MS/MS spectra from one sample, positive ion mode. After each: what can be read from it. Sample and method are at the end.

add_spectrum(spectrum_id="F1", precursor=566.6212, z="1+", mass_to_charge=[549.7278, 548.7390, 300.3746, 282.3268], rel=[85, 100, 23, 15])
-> Likely inorganic or metal-containing ion. Retention time: 69.2 min.

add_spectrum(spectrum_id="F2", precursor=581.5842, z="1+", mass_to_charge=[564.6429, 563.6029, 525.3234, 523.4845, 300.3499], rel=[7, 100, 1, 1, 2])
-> Likely inorganic or metal-containing ion. Retention time: 68.9 min.

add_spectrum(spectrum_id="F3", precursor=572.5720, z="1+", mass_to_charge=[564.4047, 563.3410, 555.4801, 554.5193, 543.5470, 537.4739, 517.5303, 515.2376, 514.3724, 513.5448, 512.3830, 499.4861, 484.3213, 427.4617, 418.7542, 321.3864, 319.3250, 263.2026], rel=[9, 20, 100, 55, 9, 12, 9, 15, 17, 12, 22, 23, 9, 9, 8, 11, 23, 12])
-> Ion formula probably C37H75NNaO+. Another ion of the same compound would help confirm this. Retention time: 69.0 min.

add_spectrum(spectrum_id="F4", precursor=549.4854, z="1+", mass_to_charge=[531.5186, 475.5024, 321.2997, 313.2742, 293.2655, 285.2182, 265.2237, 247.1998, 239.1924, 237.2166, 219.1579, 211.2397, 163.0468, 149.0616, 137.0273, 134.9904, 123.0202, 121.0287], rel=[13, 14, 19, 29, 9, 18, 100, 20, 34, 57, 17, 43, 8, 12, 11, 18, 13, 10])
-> The ion is C35H65O4+. A better scan would help confirm this. Retention time: 69.6 min.

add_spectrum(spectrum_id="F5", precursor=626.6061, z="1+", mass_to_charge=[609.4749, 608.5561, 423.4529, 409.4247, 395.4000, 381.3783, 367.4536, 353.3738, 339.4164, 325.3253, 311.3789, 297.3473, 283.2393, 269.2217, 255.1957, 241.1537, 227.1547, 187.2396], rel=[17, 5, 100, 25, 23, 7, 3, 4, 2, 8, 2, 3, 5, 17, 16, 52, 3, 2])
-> Ion formula probably C39H80NO4+. Retention time: 68.5 min.

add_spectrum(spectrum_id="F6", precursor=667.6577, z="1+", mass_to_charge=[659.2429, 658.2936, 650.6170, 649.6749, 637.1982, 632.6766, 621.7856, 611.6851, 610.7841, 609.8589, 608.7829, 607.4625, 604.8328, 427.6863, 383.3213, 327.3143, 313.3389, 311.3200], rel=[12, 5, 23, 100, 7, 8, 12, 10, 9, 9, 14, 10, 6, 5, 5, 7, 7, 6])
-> Ion formula probably C43H87O4+. A better scan would help confirm this. Retention time: 69.5 min.

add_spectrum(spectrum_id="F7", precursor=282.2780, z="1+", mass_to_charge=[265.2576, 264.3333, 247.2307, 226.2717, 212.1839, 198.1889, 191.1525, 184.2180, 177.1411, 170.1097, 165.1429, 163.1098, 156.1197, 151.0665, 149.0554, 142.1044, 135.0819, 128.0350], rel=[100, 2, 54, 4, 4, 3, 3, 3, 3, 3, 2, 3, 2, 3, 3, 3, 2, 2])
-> Ion formula probably C18H36NO+. Some main peaks are unassigned, so the spectrum may be mixed. Retention time: 69.3 min.

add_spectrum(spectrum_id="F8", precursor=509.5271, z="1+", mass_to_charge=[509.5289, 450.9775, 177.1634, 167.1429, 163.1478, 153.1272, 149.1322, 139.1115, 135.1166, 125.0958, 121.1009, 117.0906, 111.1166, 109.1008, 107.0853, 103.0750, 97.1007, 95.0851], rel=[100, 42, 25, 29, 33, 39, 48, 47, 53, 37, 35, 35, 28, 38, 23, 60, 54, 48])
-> Tentatively Methyl Tritriacontanoate, CCCCCCCCCCCCCCCCCCCCCCCCCCCCCCCCC(=O)OC or a related isomer (C34H68O2, [M+H]+). Class: Fatty Acyls. Retention time: 68.9 min.
Chance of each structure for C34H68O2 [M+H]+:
Methyl Tritriacontanoate, CCCCCCCCCCCCCCCCCCCCCCCCCCCCCCCCC(=O)OC (14%)
decyl tetracosanoate, CCCCCCCCCCCCCCCCCCCCCCCC(=O)OCCCCCCCCCC (8%)
octyl hexacosanoate, CCCCCCCCCCCCCCCCCCCCCCCCCC(=O)OCCCCCCCC (6%)
none of these (72%)
Peak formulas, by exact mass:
95.0851 C7H11+
97.1007 C7H13+
103.0750 C5H11O2+
107.0853 C8H11+
109.1008 C8H13+
111.1166 C8H15+
117.0906 C6H13O2+
121.1009 C9H13+
125.0958 C8H13O+
135.1166 C10H15+
139.1115 C9H15O+
149.1322 C11H17+
153.1272 C10H17O+
163.1478 C12H19+
167.1429 C11H19O+
177.1634 C13H21+
509.5289 C34H69O2+ precursor

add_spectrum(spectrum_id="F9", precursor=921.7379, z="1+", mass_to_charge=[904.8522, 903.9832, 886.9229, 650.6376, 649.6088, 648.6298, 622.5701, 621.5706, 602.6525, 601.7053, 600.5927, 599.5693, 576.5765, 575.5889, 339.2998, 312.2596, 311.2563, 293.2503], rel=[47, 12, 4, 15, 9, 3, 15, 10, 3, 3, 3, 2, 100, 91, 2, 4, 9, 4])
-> Ion formula probably C54H102N2O7P+. Another ion of the same compound would help confirm this. Retention time: 69.4 min.

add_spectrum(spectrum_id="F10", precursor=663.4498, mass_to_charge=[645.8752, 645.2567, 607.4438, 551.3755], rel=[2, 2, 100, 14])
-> The ion is C42H64O4P+. A better scan would help confirm this. Some main peaks are unassigned, so the spectrum may be mixed. Retention time: 68.6 min.

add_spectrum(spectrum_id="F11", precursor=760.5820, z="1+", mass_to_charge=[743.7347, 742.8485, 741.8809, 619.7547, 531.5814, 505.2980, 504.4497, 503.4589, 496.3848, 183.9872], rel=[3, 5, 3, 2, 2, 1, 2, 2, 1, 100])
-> The ion is C42H83NO8P+. Retention time: 69.0 min.

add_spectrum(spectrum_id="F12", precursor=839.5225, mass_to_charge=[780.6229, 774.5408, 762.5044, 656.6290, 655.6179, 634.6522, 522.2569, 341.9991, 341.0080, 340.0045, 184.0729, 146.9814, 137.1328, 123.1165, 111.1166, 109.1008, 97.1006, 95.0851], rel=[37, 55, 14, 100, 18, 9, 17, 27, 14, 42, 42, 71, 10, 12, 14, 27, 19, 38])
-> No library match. Formula: undetermined. Low-mass fragments fit 137.1328 C10H17+, 123.1165 C9H15+, 111.1166 C8H15+, 109.1008 C8H13+, 97.1006 C7H13+, 95.0851 C7H11+. Retention time: 68.6 min.

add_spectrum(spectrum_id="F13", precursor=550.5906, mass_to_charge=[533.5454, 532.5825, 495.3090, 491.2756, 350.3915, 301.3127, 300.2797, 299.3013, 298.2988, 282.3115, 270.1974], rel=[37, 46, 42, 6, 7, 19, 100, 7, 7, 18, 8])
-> Ion formula probably C37H76NO+. Retention time: 69.2 min.

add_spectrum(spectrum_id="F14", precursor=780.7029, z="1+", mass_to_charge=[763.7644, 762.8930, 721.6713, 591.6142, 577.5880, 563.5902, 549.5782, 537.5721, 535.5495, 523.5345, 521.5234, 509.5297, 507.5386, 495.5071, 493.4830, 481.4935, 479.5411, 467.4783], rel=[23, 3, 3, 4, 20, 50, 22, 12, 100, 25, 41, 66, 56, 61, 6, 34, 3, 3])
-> Ion formula probably C48H94NO6+. A better scan would help confirm this. Retention time: 69.1 min.

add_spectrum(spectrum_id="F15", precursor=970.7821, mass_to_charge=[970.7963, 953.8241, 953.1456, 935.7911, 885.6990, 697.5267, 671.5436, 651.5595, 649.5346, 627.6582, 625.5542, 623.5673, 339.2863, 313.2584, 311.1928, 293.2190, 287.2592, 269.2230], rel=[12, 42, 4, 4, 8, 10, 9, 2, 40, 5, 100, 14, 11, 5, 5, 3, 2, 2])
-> Ion formula probably C63H104NO6+. Retention time: 69.4 min.
Peak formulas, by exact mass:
625.5542 C42H73O3+
649.5346 C47H69O+
697.5267 C43H71NO6+•

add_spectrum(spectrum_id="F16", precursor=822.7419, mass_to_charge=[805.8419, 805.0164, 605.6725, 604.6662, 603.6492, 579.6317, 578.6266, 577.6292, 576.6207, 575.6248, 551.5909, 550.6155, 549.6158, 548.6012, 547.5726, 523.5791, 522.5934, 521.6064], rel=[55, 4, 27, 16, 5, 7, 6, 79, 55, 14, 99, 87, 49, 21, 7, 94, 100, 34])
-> Ion formula probably C51H98NO6+. The selected precursor is its M+2 isotope peak. Retention time: 69.6 min.

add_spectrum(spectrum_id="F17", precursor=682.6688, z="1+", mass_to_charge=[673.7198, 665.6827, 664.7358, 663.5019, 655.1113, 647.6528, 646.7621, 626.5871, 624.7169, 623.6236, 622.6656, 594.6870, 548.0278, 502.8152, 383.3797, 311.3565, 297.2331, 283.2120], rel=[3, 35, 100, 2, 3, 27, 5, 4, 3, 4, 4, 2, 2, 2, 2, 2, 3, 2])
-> Ion formula probably C43H88NO4+. Retention time: 68.5 min.

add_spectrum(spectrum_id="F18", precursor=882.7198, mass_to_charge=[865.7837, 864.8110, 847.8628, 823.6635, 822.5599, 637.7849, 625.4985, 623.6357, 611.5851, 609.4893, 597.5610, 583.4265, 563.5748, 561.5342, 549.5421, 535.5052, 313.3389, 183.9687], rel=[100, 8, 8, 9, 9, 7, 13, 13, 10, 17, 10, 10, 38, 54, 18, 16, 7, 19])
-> Ion formula probably C52H99NO7P+. The selected precursor is its M+2 isotope peak. Retention time: 69.3 min.

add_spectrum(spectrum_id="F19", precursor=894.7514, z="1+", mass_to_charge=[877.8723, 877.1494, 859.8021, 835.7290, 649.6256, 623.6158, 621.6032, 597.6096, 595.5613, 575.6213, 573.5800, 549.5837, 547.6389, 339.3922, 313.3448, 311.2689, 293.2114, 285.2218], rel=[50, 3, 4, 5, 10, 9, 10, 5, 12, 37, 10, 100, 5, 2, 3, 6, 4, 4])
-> Ion formula probably C57H100NO6+. Class: Glycerolipids. Retention time: 69.2 min.
Peak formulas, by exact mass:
649.6256 C46H81O+

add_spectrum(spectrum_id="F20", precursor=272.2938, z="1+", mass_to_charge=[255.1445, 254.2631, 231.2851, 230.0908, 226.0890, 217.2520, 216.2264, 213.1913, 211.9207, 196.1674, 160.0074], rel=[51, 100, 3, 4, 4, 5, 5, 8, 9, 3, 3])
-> Ion formula probably C17H38NO+. A better scan would help confirm this. Retention time: 68.8 min.

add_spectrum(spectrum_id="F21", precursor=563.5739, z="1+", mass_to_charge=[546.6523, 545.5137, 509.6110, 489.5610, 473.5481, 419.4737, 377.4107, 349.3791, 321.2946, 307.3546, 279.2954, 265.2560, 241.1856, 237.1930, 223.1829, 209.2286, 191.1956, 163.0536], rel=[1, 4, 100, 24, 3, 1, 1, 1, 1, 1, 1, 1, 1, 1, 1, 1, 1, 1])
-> Likely inorganic or metal-containing ion. A better scan would help confirm this. Retention time: 68.9 min.

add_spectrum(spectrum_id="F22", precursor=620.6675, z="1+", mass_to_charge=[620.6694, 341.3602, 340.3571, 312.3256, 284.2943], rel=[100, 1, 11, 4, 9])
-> Ion formula probably C42H86NO+. Retention time: 69.5 min.
Chance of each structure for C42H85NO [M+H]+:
N-icosyldocosanamide, CCCCCCCCCCCCCCCCCCCCCC(=O)NCCCCCCCCCCCCCCCCCCCC (30%)
N-docosylicosanamide, CCCCCCCCCCCCCCCCCCCCCCNC(=O)CCCCCCCCCCCCCCCCCCC (12%)
N-tetracosyloctadecanamide, CCCCCCCCCCCCCCCCCCCCCCCCNC(=O)CCCCCCCCCCCCCCCCC (6%)
none of these (52%)
Peak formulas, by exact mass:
284.2943 C18H38NO+
312.3256 C20H42NO+
340.3571 C22H46NO+
620.6694 C42H86NO+ precursor

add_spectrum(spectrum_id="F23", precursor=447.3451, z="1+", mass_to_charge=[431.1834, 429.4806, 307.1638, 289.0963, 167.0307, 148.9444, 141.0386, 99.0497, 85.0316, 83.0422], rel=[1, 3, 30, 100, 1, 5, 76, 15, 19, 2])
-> Ion formula probably C28H47O4+. A better scan would help confirm this. Some main peaks are unassigned, so the spectrum may be mixed. Retention time: 69.2 min.

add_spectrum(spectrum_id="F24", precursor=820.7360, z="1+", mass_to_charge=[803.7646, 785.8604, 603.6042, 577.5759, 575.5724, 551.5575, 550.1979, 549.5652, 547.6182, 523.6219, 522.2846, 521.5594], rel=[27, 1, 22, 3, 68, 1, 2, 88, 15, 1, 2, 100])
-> The ion is C51H98NO6+. A better scan would help confirm this. Retention time: 69.6 min.

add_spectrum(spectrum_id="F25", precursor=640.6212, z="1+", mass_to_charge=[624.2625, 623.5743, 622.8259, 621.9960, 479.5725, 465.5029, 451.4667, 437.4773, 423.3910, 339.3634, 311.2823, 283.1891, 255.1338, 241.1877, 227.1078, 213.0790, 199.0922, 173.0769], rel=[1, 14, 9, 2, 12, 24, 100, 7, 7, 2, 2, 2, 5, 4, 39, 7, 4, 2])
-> Ion formula probably C40H82NO4+. A better scan would help confirm this. Some main peaks are unassigned, so the spectrum may be mixed. Retention time: 69.3 min.

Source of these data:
Organism: Homo sapiens
Mass spectrometer: LTQ Orbitrap Velos
Study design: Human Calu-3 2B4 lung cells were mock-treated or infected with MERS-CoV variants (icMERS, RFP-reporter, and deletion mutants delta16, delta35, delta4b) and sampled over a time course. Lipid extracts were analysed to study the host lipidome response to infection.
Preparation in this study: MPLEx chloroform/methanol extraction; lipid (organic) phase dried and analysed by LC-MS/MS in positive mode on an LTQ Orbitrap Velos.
Method: lipidomics, positive mode
Time: 24 hours
Treatment: MERS-CoV expressing RFP infection
Material: Calu-3 2B4 cells
Dataset: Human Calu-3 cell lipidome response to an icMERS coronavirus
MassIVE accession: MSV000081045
